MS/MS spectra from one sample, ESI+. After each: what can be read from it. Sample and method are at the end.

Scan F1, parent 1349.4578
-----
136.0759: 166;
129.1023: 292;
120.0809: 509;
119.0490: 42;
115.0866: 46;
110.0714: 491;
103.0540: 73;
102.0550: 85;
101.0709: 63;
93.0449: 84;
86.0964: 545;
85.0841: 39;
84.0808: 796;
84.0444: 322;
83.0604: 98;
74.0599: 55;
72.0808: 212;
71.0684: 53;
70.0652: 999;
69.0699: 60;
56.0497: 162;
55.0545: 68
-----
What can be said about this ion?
Small ions: 136.0759 C8H10NO+, 129.1023 C6H13N2O+, 120.0809 C8H10N+, 110.0714 C5H8N3+, 103.0540 C8H7+, 102.0550 C4H8NO2+, 101.0709 C4H9N2O+, 93.0449 C5H5N2+, 86.0964 C5H12N+, 84.0808 C5H10N+, 84.0444 C4H6NO+, 83.0604 C4H7N2+, 74.0599 C3H8NO+, 72.0808 C4H10N+, 70.0652 C4H8N+, 69.0699 C5H9+, 56.0497 C3H6N+, 55.0545 C4H7+. No formula scored well. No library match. Retention 4.7 min.

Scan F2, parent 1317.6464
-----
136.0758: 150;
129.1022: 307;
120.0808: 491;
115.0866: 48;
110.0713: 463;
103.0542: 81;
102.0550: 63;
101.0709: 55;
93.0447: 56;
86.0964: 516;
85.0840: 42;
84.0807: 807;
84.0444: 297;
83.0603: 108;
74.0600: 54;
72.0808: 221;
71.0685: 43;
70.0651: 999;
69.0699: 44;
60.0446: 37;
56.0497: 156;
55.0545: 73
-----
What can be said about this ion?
Small ions: 136.0758 C8H10NO+, 129.1022 C6H13N2O+, 120.0808 C8H10N+, 110.0713 C5H8N3+, 103.0542 C8H7+, 102.0550 C4H8NO2+, 101.0709 C4H9N2O+, 93.0447 C5H5N2+, 86.0964 C5H12N+, 84.0807 C5H10N+, 84.0444 C4H6NO+, 83.0603 C4H7N2+, 74.0600 C3H8NO+, 72.0808 C4H10N+, 70.0651 C4H8N+, 56.0497 C3H6N+, 55.0545 C4H7+. No formula scored well. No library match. Retention 4.7 min.

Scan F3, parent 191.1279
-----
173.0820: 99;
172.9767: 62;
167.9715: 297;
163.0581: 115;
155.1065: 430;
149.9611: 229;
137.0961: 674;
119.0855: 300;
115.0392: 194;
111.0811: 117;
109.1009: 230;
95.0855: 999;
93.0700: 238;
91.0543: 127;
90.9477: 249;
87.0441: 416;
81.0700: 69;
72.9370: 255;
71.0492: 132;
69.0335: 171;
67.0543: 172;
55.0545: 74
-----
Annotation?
C9H19O4+; most likely C9H18O4 as [M+H]+. No structure assigned. Retention 3.4 min.
Peak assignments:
- 55.0545 C4H7+ (loss of C5H12O4)
- 67.0543 C5H7+ (loss of C4H12O4)
- 69.0335 C4H5O+ (loss of C5H14O3)
- 71.0492 C4H7O+ (loss of C5H12O3)
- 81.0700 C6H9+ (loss of C3H10O4)
- 87.0441 C4H7O2+ (loss of C5H12O2)
- 91.0543 C7H7+ (loss of C2H12O4)
- 93.0700 C7H9+ (loss of C2H10O4)
- 95.0855 C7H11+ (loss of C2H8O4)
- 109.1009 C8H13+ (loss of CH6O4)
- 111.0811 C7H11O+ (loss of C2H8O3)
- 119.0855 C9H11+ (loss of H8O4)
- 137.0961 C9H13O+ (loss of 3 H2O)
- 155.1065 C9H15O2+ (loss of 2 H2O)

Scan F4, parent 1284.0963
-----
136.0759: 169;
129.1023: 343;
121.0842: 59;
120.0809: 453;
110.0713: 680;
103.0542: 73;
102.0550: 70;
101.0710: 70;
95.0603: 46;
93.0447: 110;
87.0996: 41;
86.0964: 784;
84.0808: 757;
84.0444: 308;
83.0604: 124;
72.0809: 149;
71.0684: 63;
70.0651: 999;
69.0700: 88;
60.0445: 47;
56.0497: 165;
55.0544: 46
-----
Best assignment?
Small ions: 136.0759 C8H10NO+, 129.1023 C6H13N2O+, 120.0809 C8H10N+, 110.0713 C5H8N3+, 103.0542 C8H7+, 102.0550 C4H8NO2+, 101.0710 C4H9N2O+, 93.0447 C5H5N2+, 86.0964 C5H12N+, 84.0808 C5H10N+, 84.0444 C4H6NO+, 83.0604 C4H7N2+, 72.0809 C4H10N+, 70.0651 C4H8N+, 69.0700 C5H9+, 56.0497 C3H6N+. No formula scored well. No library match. Retention 4.7 min.

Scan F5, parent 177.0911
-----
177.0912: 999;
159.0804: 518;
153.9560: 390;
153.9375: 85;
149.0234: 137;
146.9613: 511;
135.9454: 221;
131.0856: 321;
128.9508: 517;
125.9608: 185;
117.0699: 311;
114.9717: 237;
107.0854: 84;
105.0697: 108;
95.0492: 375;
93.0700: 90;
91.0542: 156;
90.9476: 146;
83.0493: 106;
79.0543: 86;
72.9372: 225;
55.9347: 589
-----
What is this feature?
Composition C11H13O2+; not identified further. This scan alone may not settle the call. Much of the strong signal is not assigned to this ion. Retention 3.6 min.

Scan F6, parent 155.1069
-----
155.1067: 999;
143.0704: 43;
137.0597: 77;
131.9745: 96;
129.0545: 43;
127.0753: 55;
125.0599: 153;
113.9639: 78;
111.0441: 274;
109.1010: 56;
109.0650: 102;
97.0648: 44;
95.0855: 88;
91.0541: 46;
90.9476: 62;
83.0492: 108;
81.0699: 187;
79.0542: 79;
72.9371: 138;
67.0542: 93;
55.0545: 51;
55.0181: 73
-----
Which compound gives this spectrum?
C9H15O2+; most likely C9H14O2 as [M+H]+. No structure assigned. Retention 4.4 min.
Peak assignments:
- 55.0181 C3H3O+ (loss of C6H12O)
- 55.0545 C4H7+ (loss of C5H8O2)
- 67.0542 C5H7+ (loss of C4H8O2)
- 79.0542 C6H7+ (loss of C3H8O2)
- 81.0699 C6H9+ (loss of C3H6O2)
- 83.0492 C5H7O+ (loss of C4H8O)
- 91.0541 C7H7+ (loss of C2H8O2)
- 95.0855 C7H11+ (loss of C2H4O2)
- 97.0648 C6H9O+ (loss of C3H6O)
- 109.0650 C7H9O+ (loss of C2H6O)
- 109.1010 C8H13+ (loss of CH2O2)
- 111.0441 C6H7O2+ (loss of C3H8)
- 125.0599 C7H9O2+ (loss of C2H6)
- 127.0753 C7H11O2+ (loss of C2H4)
- 155.1067 C9H15O2+ (precursor)

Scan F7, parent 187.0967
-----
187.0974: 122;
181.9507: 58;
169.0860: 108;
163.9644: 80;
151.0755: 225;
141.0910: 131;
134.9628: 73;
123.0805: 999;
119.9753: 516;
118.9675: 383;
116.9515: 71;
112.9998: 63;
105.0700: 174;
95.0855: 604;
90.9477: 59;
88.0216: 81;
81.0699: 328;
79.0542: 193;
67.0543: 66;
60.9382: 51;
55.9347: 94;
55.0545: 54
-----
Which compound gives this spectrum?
C9H15O4+; most likely C9H14O4 as [M+H]+. No structure assigned. Retention 4.1 min.
Peak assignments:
- 55.0545 C4H7+ (loss of C5H8O4)
- 67.0543 C5H7+ (loss of C4H8O4)
- 79.0542 C6H7+ (loss of C3H8O4)
- 81.0699 C6H9+ (loss of C3H6O4)
- 95.0855 C7H11+ (loss of C2H4O4)
- 105.0700 C8H9+ (loss of CH6O4)
- 123.0805 C8H11O+ (loss of CH2O2 + H2O)
- 141.0910 C8H13O2+ (loss of CH2O2)
- 151.0755 C9H11O2+ (loss of 2 H2O)
- 169.0860 C9H13O3+ (loss of H2O)
- 187.0974 C9H15O4+ (precursor)

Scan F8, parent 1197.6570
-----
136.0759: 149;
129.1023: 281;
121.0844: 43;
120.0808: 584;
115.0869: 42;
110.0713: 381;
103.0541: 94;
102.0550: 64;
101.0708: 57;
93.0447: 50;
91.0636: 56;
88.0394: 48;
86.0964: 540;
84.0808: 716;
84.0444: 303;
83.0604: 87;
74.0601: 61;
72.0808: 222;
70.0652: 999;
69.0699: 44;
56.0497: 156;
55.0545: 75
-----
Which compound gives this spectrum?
Small ions: 136.0759 C8H10NO+, 129.1023 C6H13N2O+, 120.0808 C8H10N+, 110.0713 C5H8N3+, 103.0541 C8H7+, 102.0550 C4H8NO2+, 101.0708 C4H9N2O+, 86.0964 C5H12N+, 84.0808 C5H10N+, 84.0444 C4H6NO+, 83.0604 C4H7N2+, 74.0601 C3H8NO+, 72.0808 C4H10N+, 70.0652 C4H8N+, 56.0497 C3H6N+, 55.0545 C4H7+. No formula scored well. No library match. Retention 4.7 min.

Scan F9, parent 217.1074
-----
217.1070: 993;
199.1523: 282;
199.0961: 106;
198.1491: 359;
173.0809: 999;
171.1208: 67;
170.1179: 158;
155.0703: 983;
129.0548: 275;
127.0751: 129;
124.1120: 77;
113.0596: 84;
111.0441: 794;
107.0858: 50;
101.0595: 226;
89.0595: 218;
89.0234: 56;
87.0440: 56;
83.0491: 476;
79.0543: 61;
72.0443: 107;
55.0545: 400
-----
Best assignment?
[M+H]+ of C10H16O5; best candidate, uncertain: Lactone G (AA-DEG), O=C1CCCCC(=O)OCCOCCO1. Retention 4.5 min.
Peak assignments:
- 55.0545 C4H7+ (loss of C6H10O5)
- 79.0543 C6H7+ (loss of C4H10O5)
- 83.0491 C5H7O+ (loss of C5H10O4)
- 87.0440 C4H7O2+ (loss of C6H10O3)
- 89.0234 C3H5O3+ (loss of C7H12O2)
- 89.0595 C4H9O2+ (loss of C6H8O3)
- 101.0595 C5H9O2+ (loss of C5H8O3)
- 107.0858 C8H11+ (loss of C2H6O5)
- 111.0441 C6H7O2+ (loss of C4H10O3)
- 113.0596 C6H9O2+ (loss of C4H8O3)
- 127.0751 C7H11O2+ (loss of C3H6O3)
- 129.0548 C6H9O3+ (loss of C4H8O2)
- 155.0703 C8H11O3+ (loss of C2H6O2)
- 173.0809 C8H13O4+ (loss of C2H4O)
- 199.0961 C10H15O4+ (loss of H2O)
- 217.1070 C10H17O5+ (precursor)
Ranked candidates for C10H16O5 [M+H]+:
- Lactone G (AA-DEG), O=C1CCCCC(=O)OCCOCCO1: 0.59
- something else: 0.41

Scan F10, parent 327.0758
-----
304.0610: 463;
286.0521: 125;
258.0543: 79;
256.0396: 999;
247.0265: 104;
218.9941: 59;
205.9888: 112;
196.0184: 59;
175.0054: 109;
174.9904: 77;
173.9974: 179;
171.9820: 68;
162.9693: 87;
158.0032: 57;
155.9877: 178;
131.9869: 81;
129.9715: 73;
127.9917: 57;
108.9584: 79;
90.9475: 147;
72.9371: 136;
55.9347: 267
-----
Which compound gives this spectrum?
Reads as iron adduct ion (FeC13H21NO5+). Retention 4.7 min.

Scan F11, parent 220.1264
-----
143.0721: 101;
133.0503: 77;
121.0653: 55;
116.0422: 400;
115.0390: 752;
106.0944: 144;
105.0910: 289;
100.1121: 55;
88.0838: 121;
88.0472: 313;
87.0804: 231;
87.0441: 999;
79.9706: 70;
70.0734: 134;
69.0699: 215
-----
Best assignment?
[M+H]+ of C10H18O5; best candidate, uncertain: neopentyl glycol glutarate, CC(C)(CO)COC(=O)CCCC(=O)O. What was isolated is the M+1 isotope of that ion. Retention 4.4 min.

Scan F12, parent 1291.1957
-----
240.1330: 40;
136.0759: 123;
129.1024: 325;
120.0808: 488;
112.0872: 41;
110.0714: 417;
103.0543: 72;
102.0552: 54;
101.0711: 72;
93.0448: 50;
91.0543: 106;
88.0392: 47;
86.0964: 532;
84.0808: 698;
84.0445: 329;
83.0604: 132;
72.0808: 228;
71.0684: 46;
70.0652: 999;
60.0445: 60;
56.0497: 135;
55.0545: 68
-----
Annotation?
Small ions: 136.0759 C8H10NO+, 129.1024 C6H13N2O+, 120.0808 C8H10N+, 110.0714 C5H8N3+, 103.0543 C8H7+, 102.0552 C4H8NO2+, 101.0711 C4H9N2O+, 93.0448 C5H5N2+, 91.0543 C7H7+, 86.0964 C5H12N+, 84.0808 C5H10N+, 84.0445 C4H6NO+, 83.0604 C4H7N2+, 72.0808 C4H10N+, 70.0652 C4H8N+, 60.0445 C2H6NO+, 56.0497 C3H6N+, 55.0545 C4H7+. No formula scored well. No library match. Retention 4.7 min.

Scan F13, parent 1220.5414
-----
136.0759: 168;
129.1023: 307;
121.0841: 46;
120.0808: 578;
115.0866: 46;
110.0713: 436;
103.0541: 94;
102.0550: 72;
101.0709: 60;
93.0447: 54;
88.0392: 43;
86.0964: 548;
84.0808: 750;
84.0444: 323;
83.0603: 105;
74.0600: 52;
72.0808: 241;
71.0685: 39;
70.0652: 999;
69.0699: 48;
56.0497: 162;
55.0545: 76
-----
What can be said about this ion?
Small ions: 136.0759 C8H10NO+, 129.1023 C6H13N2O+, 120.0808 C8H10N+, 110.0713 C5H8N3+, 103.0541 C8H7+, 102.0550 C4H8NO2+, 101.0709 C4H9N2O+, 93.0447 C5H5N2+, 86.0964 C5H12N+, 84.0808 C5H10N+, 84.0444 C4H6NO+, 83.0603 C4H7N2+, 74.0600 C3H8NO+, 72.0808 C4H10N+, 70.0652 C4H8N+, 56.0497 C3H6N+, 55.0545 C4H7+. No formula scored well. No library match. Retention 4.7 min.

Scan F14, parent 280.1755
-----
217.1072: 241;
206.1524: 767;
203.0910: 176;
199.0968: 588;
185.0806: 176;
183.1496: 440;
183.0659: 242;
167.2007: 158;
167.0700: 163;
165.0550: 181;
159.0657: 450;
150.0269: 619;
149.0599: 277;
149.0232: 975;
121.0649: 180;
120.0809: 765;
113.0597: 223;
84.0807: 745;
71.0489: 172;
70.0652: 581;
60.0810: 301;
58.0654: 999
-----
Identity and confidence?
Tentative composition C12H26NO6+. This ion alone may not settle the call. Retention 3.3 min.
Peak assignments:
- 58.0654 C3H8N+
- 60.0810 C3H10N+
- 70.0652 C4H8N+
- 71.0489 C4H7O+
- 84.0807 C5H10N+ (loss of C7H16O6)
- 113.0597 C6H9O2+ (loss of C6H17NO4)
- 120.0809 C8H10N+ (loss of C4H16O6)
- 121.0649 C8H9O+ (loss of C4H17NO5)
- 149.0599 C9H9O2+ (loss of C3H17NO4)
- 167.0700 C9H11O3+ (loss of C3H15NO3)
- 185.0806 C9H13O4+ (loss of C3H13NO2)
- 199.0968 C10H15O4+ (loss of C2H11NO2)
- 203.0910 C9H15O5+ (loss of C3H11NO)
- 217.1072 C10H17O5+ (loss of C2H9NO)

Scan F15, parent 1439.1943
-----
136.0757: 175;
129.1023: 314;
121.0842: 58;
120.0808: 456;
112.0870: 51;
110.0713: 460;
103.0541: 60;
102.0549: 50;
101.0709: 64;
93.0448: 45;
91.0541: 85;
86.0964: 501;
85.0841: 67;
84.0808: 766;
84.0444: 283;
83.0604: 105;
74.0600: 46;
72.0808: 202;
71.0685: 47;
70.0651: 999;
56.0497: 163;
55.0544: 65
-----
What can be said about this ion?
Small ions: 136.0757 C8H10NO+, 129.1023 C6H13N2O+, 120.0808 C8H10N+, 112.0870 C5H10N3+, 110.0713 C5H8N3+, 103.0541 C8H7+, 102.0549 C4H8NO2+, 101.0709 C4H9N2O+, 91.0541 C7H7+, 86.0964 C5H12N+, 84.0808 C5H10N+, 84.0444 C4H6NO+, 83.0604 C4H7N2+, 72.0808 C4H10N+, 70.0651 C4H8N+, 56.0497 C3H6N+, 55.0544 C4H7+. No formula scored well. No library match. Retention 4.7 min.

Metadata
Organism: Mus musculus
Instrument: Q Exactive
Extract: 70% methanol
Material: blood serum
Dataset: BAAT knockout mouse metabolome
Accession: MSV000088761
